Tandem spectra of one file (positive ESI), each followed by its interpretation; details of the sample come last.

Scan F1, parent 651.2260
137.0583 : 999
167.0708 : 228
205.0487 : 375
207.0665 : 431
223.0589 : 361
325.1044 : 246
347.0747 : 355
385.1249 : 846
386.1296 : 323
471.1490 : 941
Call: Ion formula probably C31H39O15+. It comes off at 3.3 min.
Peaks:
- 137.0583 C8H9O2+
- 205.0487 C11H9O4+
- 223.0589 C11H11O5+
- 325.1044 C19H17O5+
- 347.0747 C17H15O8+
- 385.1249 C21H21O7+
- 471.1490 C21H27O12+
Ranked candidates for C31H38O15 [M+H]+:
- COc1cc(C2Oc3c(OC)cc(C=CC(=O)OCC4OC(OC(C)(C)C(=O)O)C(O)C(O)C4O)cc3C2CO)cc(OC)c1O (in silico): 0.10
- something else: 0.90

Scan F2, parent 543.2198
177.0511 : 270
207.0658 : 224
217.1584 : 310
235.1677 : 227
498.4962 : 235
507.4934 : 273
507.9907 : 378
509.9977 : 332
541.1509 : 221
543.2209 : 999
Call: Ion formula probably C24H40KO11+. Another ion of the same compound would help confirm this. It comes off at 3.4 min.

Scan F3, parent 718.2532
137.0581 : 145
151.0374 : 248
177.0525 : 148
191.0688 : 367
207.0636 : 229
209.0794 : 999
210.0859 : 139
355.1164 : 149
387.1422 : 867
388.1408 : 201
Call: Tentative formulas, best first: C31H44NO18+ 0.23; C29H45NNaO18+ 0.22. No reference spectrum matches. It comes off at 3.3 min.

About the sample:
Organism or sample type: Citrus sinensis
Acquired on: maXis 4G
Preparation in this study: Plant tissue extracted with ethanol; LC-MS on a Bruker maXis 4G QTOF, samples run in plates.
Material: Roots
Genotype: rootstock: Swingle
Strain: Valencia
Hlb disease rating: 3
Data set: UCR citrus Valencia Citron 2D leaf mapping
